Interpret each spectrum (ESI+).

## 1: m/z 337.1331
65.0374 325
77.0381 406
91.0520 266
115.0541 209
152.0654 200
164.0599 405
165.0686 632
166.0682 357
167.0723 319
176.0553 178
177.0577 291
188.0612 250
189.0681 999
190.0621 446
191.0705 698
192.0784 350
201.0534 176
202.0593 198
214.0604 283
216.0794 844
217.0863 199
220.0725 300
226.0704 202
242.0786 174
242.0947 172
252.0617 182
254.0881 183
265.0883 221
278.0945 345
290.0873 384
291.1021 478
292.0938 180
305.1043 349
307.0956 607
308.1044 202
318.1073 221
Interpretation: Fragments with one fitting formula: 115.0541 C9H7+. Retention 1.6 min.

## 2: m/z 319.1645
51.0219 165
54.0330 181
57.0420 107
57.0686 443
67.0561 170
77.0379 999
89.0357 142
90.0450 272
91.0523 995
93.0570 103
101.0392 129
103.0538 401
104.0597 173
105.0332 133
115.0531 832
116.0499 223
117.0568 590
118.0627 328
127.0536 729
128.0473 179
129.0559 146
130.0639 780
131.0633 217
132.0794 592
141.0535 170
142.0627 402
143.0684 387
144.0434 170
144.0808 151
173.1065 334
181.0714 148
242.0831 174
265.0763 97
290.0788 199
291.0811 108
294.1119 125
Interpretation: Losses from the precursor: C6H10O4 to 173.1065. Fragments with one fitting formula: 144.0808 C10H10N+, 116.0499 C8H6N+, 57.0686 C4H9+, 54.0330 C3H4N+. Retention 1.8 min.

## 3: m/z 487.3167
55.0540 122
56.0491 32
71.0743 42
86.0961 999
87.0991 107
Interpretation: Fragments with one fitting formula: 86.0961 C5H12N+, 55.0540 C4H7+. Retention 2.4 min.

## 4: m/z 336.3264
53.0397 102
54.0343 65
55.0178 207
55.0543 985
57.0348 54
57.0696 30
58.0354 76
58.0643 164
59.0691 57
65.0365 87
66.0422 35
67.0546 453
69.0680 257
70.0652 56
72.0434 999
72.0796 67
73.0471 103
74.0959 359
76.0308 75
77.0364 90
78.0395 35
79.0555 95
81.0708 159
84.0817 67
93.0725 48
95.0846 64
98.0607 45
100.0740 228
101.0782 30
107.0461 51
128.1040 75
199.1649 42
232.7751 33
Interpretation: A weak lead: FA 22:2 amide, C22H41NO, [M+H]+. A better scan would help confirm this. Confidence 0.56. Retention 3.0 min.
Peak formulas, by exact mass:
- 53.0397: C4H5+
- 54.0343: C3H4N+
- 55.0178: C3H3O+
- 55.0543: C4H7+
- 57.0348: C3H5O+
- 58.0643: C3H8N+
- 67.0546: C5H7+
- 70.0652: C4H8N+
- 72.0434: C3H6NO+
- 72.0796: C4H10N+
- 74.0959: C4H12N+
- 79.0555: C6H7+
- 81.0708: C6H9+
- 84.0817: C5H10N+
- 95.0846: C7H11+
- 98.0607: C5H8NO+
- 100.0740: C5H10NO+

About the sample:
Organism or sample type: Antarctic bacteria
MS platform: Agilent QTOF
Preparation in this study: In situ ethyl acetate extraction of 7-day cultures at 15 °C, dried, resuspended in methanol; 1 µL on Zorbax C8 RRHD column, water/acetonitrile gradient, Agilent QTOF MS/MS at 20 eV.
Medium: CGA
Title: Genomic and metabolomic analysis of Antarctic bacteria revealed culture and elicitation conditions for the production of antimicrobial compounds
Tags: Metabolome, Antarctic, Bacteria
Repository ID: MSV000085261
